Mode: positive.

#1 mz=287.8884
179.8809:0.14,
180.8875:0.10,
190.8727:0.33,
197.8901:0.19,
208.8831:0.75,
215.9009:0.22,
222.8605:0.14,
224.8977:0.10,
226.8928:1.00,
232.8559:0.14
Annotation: Reads as inorganic or metal-containing ion. It comes off at 13.3 min.

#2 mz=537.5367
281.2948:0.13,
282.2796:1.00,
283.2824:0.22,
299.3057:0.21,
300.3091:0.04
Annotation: Ion formula probably C34H69N2O2+. A better scan would help confirm this. It comes off at 12.0 min.

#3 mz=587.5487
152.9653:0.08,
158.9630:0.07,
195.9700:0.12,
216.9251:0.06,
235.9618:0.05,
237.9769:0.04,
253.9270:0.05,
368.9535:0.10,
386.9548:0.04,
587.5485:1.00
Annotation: Reads as inorganic or metal-containing ion. It comes off at 13.1 min.

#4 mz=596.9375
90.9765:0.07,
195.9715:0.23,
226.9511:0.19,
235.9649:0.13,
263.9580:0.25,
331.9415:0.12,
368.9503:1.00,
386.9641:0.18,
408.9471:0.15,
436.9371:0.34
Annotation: Reads as inorganic or metal-containing ion. It comes off at 12.6 min.

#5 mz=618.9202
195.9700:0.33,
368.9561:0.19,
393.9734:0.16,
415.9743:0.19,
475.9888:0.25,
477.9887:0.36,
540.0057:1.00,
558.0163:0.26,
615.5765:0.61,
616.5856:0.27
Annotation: Reads as inorganic or metal-containing ion. A better scan would help confirm this. It comes off at 12.2 min.

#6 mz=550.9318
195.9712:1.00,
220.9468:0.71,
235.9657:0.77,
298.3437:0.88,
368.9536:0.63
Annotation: Reads as inorganic or metal-containing ion. It comes off at 13.0 min.

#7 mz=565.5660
158.9628:0.17,
226.9495:0.16,
281.2979:0.13,
282.2789:1.00 = C18H36NO+,
283.2839:0.18,
299.3077:0.16,
309.3282:0.14,
310.3096:0.79 = C20H40NO+,
311.3130:0.27,
327.3348:0.20 = C20H43N2O+
Annotation: Ion formula probably C36H73N2O2+. The call may need more than this one scan. It comes off at 13.1 min.
Possible structures for C36H72N2O2 [M+H]+ (probability): N-[2-(hexadecanoylamino)ethyl]octadecanamide, CCCCCCCCCCCCCCCCCC(=O)NCCNC(=O)CCCCCCCCCCCCCCC 0.11; CCCCCCCCCCCCCCCC(=O)NCCN(CC)C(=O)CCCCCCCCCCCCCCC (in silico) 0.05; none of these 0.84

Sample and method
Source given for the study: food metagenome
Instrument: maXis
Extract: ethanol
Method: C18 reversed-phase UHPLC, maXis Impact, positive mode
Material: coffee
Project: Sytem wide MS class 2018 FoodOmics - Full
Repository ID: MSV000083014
